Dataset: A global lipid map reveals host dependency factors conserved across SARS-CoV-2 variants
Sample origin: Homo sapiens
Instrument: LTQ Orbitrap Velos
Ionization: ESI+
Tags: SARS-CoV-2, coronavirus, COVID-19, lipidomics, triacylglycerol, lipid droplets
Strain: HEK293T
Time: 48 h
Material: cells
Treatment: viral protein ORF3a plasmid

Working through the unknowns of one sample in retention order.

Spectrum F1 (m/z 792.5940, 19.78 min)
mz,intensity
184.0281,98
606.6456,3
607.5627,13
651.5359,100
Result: Tentatively the lipid PC 38:4 (C46H84NO8P, [M+H-H2O]+). This scan alone may not settle the call. Estimated probability 0.69.

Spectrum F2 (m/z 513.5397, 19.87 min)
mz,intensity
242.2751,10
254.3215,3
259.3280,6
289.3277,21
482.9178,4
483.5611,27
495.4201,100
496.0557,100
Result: Likely inorganic or metal-containing ion. This scan alone may not settle the call. Estimated probability 0.78.

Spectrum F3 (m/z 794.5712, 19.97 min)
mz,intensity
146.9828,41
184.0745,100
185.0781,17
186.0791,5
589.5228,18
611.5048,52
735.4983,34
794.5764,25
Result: Best ion formula, uncertain: C43H82NNaO8P+. Estimated probability 0.67.

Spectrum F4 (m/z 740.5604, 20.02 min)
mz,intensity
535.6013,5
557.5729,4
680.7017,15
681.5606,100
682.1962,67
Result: Tentatively the lipid PC O-32:1 (C40H80NO7P, [M+Na]+). This scan alone may not settle the call. Estimated probability 0.51.

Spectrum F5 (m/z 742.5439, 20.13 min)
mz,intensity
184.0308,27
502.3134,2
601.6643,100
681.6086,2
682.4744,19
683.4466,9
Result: Best ion formula, uncertain: C41H77NO8P+. This scan alone may not settle the call. Much of the strong signal is not assigned to this ion.

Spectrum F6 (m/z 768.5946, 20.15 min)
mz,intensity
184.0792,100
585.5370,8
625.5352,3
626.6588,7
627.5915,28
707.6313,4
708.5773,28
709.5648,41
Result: Best ion formula, uncertain: C44H83NO7P+. Much of the strong signal is not assigned to this ion.

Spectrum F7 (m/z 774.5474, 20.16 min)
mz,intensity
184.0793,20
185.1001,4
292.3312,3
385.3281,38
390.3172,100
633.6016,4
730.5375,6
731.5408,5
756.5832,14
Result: Best ion formula, uncertain: C45H77NO7P+. This scan alone may not settle the call. Estimated probability 0.80.

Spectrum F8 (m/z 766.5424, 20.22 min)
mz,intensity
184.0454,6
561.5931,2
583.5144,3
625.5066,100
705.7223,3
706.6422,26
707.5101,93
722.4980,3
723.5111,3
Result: Ion formula C43H77NO8P+; adduct and structure open. This scan alone may not settle the call. Much of the strong signal is not assigned to this ion.

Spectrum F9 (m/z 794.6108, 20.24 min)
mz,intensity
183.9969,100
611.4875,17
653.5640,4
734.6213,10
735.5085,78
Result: Best ion formula, uncertain: C46H85NO7P+. This scan alone may not settle the call. Much of the strong signal is not assigned to this ion.

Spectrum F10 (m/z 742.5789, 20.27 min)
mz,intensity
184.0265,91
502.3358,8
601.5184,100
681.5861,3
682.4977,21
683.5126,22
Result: Best ion formula, uncertain: C42H81NO7P+. This scan alone may not settle the call.

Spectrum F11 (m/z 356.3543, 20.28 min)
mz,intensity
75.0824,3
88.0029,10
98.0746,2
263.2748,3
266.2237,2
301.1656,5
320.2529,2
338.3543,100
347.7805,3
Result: Ion formula C22H46NO2+; adduct and structure open. Much of the strong signal is not assigned to this ion.

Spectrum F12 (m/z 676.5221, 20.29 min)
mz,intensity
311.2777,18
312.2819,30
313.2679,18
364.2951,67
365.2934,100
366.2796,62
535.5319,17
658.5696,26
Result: Best ion formula, uncertain: C37H73NO7P+. The selected precursor is its M+2 isotope peak.

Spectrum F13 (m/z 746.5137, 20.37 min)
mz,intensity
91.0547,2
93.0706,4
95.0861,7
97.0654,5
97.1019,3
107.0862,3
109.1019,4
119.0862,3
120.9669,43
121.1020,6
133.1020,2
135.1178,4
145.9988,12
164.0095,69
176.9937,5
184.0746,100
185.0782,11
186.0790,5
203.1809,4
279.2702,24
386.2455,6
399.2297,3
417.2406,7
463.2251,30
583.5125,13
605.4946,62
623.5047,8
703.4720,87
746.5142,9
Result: Best ion formula, uncertain: C41H74NNaO7P+. Class: Glycerophospholipids. This scan alone may not settle the call. Estimated probability 0.71.

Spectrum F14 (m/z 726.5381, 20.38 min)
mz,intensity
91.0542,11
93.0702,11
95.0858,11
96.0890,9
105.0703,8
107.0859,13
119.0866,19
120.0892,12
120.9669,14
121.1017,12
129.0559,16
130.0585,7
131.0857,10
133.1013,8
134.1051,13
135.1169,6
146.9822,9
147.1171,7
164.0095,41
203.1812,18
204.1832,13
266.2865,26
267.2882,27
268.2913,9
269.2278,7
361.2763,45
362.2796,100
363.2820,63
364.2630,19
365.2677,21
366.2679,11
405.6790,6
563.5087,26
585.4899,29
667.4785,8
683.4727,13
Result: Ion formula C41H75NO7P+; adduct and structure open. The selected precursor is its M+2 isotope peak.

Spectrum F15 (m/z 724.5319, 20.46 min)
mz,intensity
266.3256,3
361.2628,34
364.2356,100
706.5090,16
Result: Best ion formula, uncertain: C41H75NO7P+.
